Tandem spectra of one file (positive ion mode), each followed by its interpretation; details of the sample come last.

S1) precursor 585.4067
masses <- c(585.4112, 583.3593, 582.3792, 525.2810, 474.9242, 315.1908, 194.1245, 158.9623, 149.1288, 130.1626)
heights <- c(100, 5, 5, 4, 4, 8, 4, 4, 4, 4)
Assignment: Tentative composition C31H57N2O8+. This scan alone may not settle the call. Eluted at 9.1 min.

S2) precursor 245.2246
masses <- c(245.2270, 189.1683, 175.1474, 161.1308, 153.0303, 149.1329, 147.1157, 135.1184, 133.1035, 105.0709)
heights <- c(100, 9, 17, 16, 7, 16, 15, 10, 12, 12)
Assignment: Tentative composition C18H29+. Eluted at 5.7 min.

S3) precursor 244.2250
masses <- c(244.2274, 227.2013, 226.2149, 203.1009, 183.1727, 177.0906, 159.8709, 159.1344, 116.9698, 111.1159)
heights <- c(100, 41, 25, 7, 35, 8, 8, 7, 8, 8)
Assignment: Tentatively N-lauroylethanolamine, CCCCCCCCCCCC(=O)NCCO or a related isomer (C14H29NO2, [M+H]+). Eluted at 4.0 min.

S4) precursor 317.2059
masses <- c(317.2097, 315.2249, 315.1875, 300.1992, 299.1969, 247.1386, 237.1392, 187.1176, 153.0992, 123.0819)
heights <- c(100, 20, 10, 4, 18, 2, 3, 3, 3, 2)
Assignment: Tentative composition C18H30NaO3+. This ion alone may not settle the call. Eluted at 4.6 min.

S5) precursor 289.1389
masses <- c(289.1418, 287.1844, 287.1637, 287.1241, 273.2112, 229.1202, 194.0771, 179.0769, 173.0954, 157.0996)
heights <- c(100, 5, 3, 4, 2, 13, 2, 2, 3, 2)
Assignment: Tentative composition C15H22NaO4+. Eluted at 3.1 min.

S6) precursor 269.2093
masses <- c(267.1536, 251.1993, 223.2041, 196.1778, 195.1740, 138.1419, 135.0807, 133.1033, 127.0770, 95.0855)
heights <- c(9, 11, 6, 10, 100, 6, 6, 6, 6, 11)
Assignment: Tentative composition C16H29O3+. Eluted at 3.7 min.
Annotated peaks: 95.0855 C7H11+; 127.0770 C7H11O2+; 135.0807 C9H11O+; 195.1740 C13H23O+; 223.2041 C15H27O+; 251.1993 C16H27O2+

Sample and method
Organism or sample type: Cyanobacteria
Mass spectrometer: maXis
Preparation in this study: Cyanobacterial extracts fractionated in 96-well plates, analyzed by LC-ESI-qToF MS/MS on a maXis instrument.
Method: LC-ESI-qToF MS/MS, maXis
Dataset: Cyanobacteria
